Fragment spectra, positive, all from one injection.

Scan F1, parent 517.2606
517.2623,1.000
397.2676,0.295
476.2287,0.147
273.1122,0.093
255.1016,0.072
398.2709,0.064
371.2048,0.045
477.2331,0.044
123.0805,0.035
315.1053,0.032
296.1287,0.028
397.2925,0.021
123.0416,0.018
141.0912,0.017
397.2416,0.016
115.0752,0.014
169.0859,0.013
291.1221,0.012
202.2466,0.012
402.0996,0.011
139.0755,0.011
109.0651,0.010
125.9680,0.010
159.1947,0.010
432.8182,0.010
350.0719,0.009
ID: Composition C23H42NaO11+; not identified further. Another ion of the same compound would help confirm this. Elutes at 5.4 min.

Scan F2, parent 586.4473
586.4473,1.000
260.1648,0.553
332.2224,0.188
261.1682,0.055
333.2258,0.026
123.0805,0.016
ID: Formula candidates: C36H60NO5+ (61% of fragment height). Under C36H60NO5+: fragment formulas: 332.2224 C20H30NO3+, 260.1648 C16H22NO2+. Elutes at 6.2 min.

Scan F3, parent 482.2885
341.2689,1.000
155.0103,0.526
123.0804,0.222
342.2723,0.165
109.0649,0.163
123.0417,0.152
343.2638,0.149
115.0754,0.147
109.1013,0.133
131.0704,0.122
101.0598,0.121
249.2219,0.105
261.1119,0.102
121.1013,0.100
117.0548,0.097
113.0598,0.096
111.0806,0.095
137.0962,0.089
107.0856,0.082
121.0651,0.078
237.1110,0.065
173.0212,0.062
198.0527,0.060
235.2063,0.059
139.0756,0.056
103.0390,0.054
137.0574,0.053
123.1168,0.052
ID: A weak lead: LPE 17:1;O, C22H44NO8P, [M+H]+. Elutes at 6.7 min.
Peaks:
- 101.0598 C5H9O2+
- 103.0390 C4H7O3+
- 107.0856 C8H11+
- 109.0649 C7H9O+
- 109.1013 C8H13+
- 111.0806 C7H11O+
- 113.0598 C6H9O2+
- 115.0754 C6H11O2+
- 117.0548 C5H9O3+
- 121.0651 C8H9O+
- 121.1013 C9H13+
- 123.0804 C8H11O+
- 123.1168 C9H15+
- 131.0704 C6H11O3+
- 137.0962 C9H13O+
- 139.0756 C8H11O2+
- 155.0103 C3H8O5P+
- 173.0212 C3H10O6P+
- 198.0527 C5H13NO5P+
- 235.2063 C16H27O+
- 249.2219 C17H29O+
- 261.1119 C15H17O4+
- 341.2689 C20H37O4+

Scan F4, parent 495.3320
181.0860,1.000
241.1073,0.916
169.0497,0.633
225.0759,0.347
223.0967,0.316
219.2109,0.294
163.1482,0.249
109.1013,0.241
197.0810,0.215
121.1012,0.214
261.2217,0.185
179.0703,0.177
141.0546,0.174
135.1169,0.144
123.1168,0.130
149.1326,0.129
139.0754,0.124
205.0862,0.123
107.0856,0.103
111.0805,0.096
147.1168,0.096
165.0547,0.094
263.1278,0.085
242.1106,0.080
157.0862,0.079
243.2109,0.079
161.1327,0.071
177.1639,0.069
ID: Ion C28H47O7+, likely [M+H]+ of C28H46O7; structure open. Elutes at 6.7 min.
Peaks:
- 107.0856 C8H11+
- 109.1013 C8H13+
- 111.0805 C7H11O+
- 121.1012 C9H13+
- 123.1168 C9H15+
- 135.1169 C10H15+
- 139.0754 C8H11O2+
- 141.0546 C7H9O3+
- 147.1168 C11H15+
- 149.1326 C11H17+
- 157.0862 C8H13O3+
- 161.1327 C12H17+
- 163.1482 C12H19+
- 165.0547 C9H9O3+
- 169.0497 C8H9O4+
- 177.1639 C13H21+
- 179.0703 C10H11O3+
- 181.0860 C10H13O3+
- 197.0810 C10H13O4+
- 205.0862 C12H13O3+
- 219.2109 C16H27+
- 223.0967 C12H15O4+
- 225.0759 C11H13O5+
- 241.1073 C12H17O5+
- 243.2109 C18H27+
- 261.2217 C18H29O+
- 263.1278 C15H19O4+

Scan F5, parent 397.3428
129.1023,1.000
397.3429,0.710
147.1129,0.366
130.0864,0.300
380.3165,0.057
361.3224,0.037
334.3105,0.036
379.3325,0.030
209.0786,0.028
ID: A weak lead: FA 17:1 amide of lysine, C23H44N2O3, [M+H]+. Elutes at 6.8 min.
Peaks:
- 129.1023 C6H13N2O+
- 130.0864 C6H12NO2+
- 147.1129 C6H15N2O2+
- 380.3165 C23H42NO3+
- 397.3429 C23H45N2O3+ (precursor)

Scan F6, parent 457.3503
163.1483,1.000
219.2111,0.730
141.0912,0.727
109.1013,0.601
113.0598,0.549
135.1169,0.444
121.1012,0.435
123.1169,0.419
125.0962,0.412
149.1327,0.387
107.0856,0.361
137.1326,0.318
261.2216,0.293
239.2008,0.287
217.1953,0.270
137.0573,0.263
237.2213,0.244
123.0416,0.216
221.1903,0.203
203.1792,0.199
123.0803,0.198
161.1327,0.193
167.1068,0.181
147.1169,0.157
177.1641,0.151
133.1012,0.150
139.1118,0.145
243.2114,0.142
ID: By mass alone: 163.1483 C12H19+, 161.1327 C12H17+, 149.1327 C11H17+, 147.1169 C11H15+, 141.0912 C8H13O2+, 139.1118 C9H15O+, 137.1326 C10H17+, 135.1169 C10H15+, 133.1012 C10H13+, 125.0962 C8H13O+, 123.1169 C9H15+, 123.0803 C8H11O+, 121.1012 C9H13+, 113.0598 C6H9O2+, 109.1013 C8H13+, 107.0856 C8H11+. Elutes at 6.9 min.

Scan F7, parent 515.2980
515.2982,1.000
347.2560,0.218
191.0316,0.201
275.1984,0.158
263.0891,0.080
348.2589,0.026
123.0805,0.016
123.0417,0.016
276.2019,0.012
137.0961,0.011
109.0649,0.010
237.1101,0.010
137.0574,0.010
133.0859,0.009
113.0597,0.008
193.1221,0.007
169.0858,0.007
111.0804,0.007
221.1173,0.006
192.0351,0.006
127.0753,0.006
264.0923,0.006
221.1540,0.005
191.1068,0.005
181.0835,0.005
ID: Best ion formula, uncertain: C28H44NaO7+. Another ion of the same compound would help confirm this. Elutes at 6.9 min.
Peaks:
- 109.0649 C7H9O+
- 123.0417 C5H8NaO2+
- 123.0805 C8H11O+
- 137.0574 C6H10NaO2+
- 137.0961 C9H13O+
- 191.0316 C8H8NaO4+
- 237.1101 C11H18NaO4+
- 263.0891 C12H16NaO5+
- 275.1984 C16H28NaO2+
- 347.2560 C20H36NaO3+
- 515.2982 C28H44NaO7+ (precursor)

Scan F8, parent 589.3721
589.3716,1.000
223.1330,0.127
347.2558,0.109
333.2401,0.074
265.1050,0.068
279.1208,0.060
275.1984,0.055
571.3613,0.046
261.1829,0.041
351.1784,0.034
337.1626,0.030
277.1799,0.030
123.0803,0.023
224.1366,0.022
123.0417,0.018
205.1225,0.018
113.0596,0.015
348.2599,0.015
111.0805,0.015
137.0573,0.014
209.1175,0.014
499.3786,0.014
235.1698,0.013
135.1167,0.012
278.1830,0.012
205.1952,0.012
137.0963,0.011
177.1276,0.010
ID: Best ion formula, uncertain: C32H54NaO8+. Elutes at 7.0 min.
Peaks:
- 111.0805 C7H11O+
- 113.0596 C6H9O2+
- 123.0417 C5H8NaO2+
- 123.0803 C8H11O+
- 135.1167 C10H15+
- 137.0573 C6H10NaO2+
- 137.0963 C9H13O+
- 177.1276 C12H17O+
- 205.1225 C13H17O2+
- 205.1952 C15H25+
- 209.1175 C12H17O3+
- 223.1330 C13H19O3+
- 235.1698 C15H23O2+
- 261.1829 C15H26NaO2+
- 265.1050 C12H18NaO5+
- 275.1984 C16H28NaO2+
- 277.1799 C17H25O3+
- 279.1208 C13H20NaO5+
- 333.2401 C19H34NaO3+
- 337.1626 C16H26NaO6+
- 347.2558 C20H36NaO3+
- 351.1784 C17H28NaO6+
- 571.3613 C32H52NaO7+
- 589.3716 C32H54NaO8+ (precursor)
Chance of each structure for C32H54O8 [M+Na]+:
- CC1=CC2(C)OC(CC(=O)C(O)C(O)C(C)CC(C)OC(=O)C(C)CCCC(O)C=CC(O)CC(C)C1)CC2C 10%
- none of these 90%

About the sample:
Source: Variovorax sp. YR750
Acquired on: Q Exactive
This injection: method: C18 reverse phase, positive mode, Q Exactive; material: culture supernatant; strain: Variovorax sp. YR750; medium: R2A; extract: methanol-water (1:1)
Study: Populus trees 153 microbial isolates
Repository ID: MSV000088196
